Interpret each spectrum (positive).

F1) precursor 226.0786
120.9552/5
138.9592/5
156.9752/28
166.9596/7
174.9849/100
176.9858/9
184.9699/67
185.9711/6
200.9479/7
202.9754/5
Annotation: Likely inorganic or metal-containing ion. RT 3.1 min.

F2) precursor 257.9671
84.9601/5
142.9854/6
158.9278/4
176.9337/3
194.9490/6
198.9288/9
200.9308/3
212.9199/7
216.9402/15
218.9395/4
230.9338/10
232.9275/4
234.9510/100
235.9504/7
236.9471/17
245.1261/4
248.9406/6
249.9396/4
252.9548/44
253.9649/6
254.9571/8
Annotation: Likely inorganic or metal-containing ion. RT 3.1 min.

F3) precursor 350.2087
81.0700/7 "C6H9+"
95.0866/3
99.0444/12 "C5H7O2+"
102.0921/13 "C5H12NO+"
115.0390/8 "C5H7O3+"
123.1171/20 "C9H15+"
140.1451/3
143.0956/12
145.0496/46 "C6H9O4+"
146.0519/7
159.0667/13
162.0762/6 "C6H12NO4+"
176.0928/4 "C7H14NO4+"
202.1080/100 "C9H16NO4+"
203.1100/8
216.1234/30 "C10H18NO4+"
228.1243/10 "C11H18NO4+"
247.9292/4
269.9270/6
290.8994/5
299.9045/6
320.8827/3
324.2144/7
329.8858/4
Annotation: Likely formula C18H27N3O4 ([M+H]+, ion C18H28N3O4+). A better scan would help confirm this. RT 3.2 min.
Structure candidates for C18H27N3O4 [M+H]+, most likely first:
0.06 Leu-Ala-Phe, CC(C)CC(N)C(=O)NC(C)C(=O)NC(Cc1ccccc1)C(=O)O
0.06 Phe-Ala-Ile, CCC(C)C(NC(=O)C(C)NC(=O)C(N)Cc1ccccc1)C(=O)O
0.04 Phe-Ile-Ala, CCC(C)C(NC(=O)C(N)Cc1ccccc1)C(=O)NC(C)C(=O)O
0.04 Ala-Phe-Leu, CC(C)CC(NC(=O)C(Cc1ccccc1)NC(=O)C(C)N)C(=O)O
0.04 Phe-Leu-Ala, CC(C)CC(NC(=O)C(N)Cc1ccccc1)C(=O)NC(C)C(=O)O
0.76 not listed

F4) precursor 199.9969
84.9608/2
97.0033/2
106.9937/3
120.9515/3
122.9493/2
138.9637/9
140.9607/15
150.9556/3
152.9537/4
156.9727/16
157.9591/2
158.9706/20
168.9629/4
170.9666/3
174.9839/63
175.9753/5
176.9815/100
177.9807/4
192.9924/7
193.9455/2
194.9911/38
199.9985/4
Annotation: Likely inorganic or metal-containing ion. RT 3.3 min.

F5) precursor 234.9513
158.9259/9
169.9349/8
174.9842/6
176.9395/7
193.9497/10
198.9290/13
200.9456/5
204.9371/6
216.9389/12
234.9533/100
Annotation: Likely inorganic or metal-containing ion. RT 3.3 min.

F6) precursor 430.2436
81.0695/3
84.0826/4
99.0443/6 "C5H7O2+"
102.0921/8 "C5H12NO+"
115.0390/10 "C5H7O3+"
123.1163/18 "C9H15+"
124.1208/2
159.0656/36 "C7H11O4+"
176.0938/3
216.1233/100 "C10H18NO4+"
217.1273/11
242.1392/4 "C12H20NO4+"
298.1985/3
430.2435/11 "C21H36NO8+ precursor"
Annotation: Likely COC(=O)CCC(=O)OCCN1C(C)(C)CC(OC(=O)CCC(=O)OC)CC1(C)C (C21H35NO8, [M+H]+). Class: Carboxylic acids and derivatives. RT 3.4 min.
Structure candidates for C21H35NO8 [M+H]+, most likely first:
0.78 COC(=O)CCC(=O)OCCN1C(C)(C)CC(OC(=O)CCC(=O)OC)CC1(C)C
0.22 not listed

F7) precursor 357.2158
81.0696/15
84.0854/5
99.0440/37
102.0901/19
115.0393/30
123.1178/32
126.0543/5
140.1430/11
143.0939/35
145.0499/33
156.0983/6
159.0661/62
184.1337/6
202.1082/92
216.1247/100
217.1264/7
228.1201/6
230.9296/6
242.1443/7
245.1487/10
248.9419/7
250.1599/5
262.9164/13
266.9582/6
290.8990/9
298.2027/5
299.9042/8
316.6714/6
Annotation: Likely magnesium adduct ion: MgC17H34N2O2Cl+. RT 3.5 min.

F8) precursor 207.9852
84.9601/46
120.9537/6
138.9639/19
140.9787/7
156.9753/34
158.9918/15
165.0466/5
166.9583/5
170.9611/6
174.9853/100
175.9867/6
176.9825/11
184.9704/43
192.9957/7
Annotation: Likely inorganic or metal-containing ion. RT 3.5 min.

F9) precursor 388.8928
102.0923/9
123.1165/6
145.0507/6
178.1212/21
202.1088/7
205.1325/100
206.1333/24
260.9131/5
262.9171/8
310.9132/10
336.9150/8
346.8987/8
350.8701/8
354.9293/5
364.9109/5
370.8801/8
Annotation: Unassigned. RT 3.6 min.

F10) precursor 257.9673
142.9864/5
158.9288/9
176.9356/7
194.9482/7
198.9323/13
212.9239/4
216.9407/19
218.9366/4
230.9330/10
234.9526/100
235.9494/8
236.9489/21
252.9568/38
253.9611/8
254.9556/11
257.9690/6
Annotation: Likely inorganic or metal-containing ion. RT 3.7 min.

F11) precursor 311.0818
92.0499/22 "C6H6N+"
108.0446/39 "C6H6NO+"
109.0475/2
110.0607/3
125.0586/3
127.0505/4
141.0531/4
154.0616/11 "C6H8N3O2+"
155.0692/8
156.0120/39 "C6H6NO2S+"
156.0773/100 "C6H10N3O2+"
157.0147/3
157.0799/7
173.0590/8
218.0235/7 "C6H8N3O4S+"
230.0804/4
245.1041/11 "C12H13N4O2+"
311.0819/18 "C12H15N4O4S+ precursor"
Annotation: Likely Sulfadimethoxine, COc1cc(NS(=O)(=O)c2ccc(N)cc2)nc(OC)n1 (C12H14N4O4S, [M+H]+). Class: Benzene and substituted derivatives. RT 3.8 min.
Structure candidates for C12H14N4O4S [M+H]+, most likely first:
0.79 Sulfadimethoxine, COc1cc(NS(=O)(=O)c2ccc(N)cc2)nc(OC)n1
0.09 sulphamoprine, COc1cc(OC)nc(NS(=O)(=O)c2ccc(N)cc2)n1
0.05 Sulfadoxine, COc1ncnc(NS(=O)(=O)c2ccc(N)cc2)c1OC
0.07 not listed

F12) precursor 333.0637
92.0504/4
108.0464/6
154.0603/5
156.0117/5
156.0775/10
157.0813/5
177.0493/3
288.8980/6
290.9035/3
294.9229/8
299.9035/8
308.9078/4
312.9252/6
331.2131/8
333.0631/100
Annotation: Ion formula C12H14N4NaO4S+; adduct and structure open. A better scan would help confirm this. RT 3.8 min.

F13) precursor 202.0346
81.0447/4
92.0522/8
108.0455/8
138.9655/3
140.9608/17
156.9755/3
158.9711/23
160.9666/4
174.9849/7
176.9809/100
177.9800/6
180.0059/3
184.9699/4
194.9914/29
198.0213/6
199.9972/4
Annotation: Likely inorganic or metal-containing ion. RT 3.8 min.

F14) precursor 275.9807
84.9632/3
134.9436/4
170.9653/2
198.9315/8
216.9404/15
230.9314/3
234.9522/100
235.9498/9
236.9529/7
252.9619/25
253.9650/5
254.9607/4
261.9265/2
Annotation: Likely inorganic or metal-containing ion. RT 3.9 min.

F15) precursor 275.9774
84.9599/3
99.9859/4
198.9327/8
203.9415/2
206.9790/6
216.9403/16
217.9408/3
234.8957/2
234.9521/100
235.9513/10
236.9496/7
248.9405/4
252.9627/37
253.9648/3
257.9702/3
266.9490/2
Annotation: Likely inorganic or metal-containing ion. RT 3.9 min.

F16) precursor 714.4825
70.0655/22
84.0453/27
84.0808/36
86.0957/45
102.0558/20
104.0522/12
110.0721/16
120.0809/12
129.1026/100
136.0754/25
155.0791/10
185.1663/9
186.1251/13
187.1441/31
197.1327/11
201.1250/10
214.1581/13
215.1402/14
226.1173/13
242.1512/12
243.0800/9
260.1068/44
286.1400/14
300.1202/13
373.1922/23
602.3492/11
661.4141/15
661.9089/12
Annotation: Unassigned. RT 4.0 min.

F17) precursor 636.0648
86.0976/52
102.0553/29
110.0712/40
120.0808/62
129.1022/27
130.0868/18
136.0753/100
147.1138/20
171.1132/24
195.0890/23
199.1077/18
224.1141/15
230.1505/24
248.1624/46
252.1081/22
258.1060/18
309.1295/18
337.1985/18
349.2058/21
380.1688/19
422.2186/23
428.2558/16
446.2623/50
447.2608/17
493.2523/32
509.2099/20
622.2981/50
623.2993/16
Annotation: Unassigned. RT 4.0 min.

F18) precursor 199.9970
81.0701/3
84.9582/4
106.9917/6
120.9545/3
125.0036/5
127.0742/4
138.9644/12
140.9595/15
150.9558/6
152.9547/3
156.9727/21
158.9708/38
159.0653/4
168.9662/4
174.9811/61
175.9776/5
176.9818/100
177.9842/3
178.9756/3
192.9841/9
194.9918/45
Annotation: Likely inorganic or metal-containing ion. RT 4.0 min.

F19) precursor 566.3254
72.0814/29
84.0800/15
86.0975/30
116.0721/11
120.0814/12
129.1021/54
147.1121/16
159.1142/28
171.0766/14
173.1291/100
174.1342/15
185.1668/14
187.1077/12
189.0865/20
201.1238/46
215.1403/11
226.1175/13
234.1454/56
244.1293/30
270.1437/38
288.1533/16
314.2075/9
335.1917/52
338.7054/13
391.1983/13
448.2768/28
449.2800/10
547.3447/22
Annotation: Unassigned. RT 4.1 min.

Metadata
Source: Mus musculus
MS platform: impact
Preparation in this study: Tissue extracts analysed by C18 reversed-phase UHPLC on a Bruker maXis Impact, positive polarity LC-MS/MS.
Sample metadata: method: C18 RP-UHPLC positive maXis Impact; material: vagina
Keywords: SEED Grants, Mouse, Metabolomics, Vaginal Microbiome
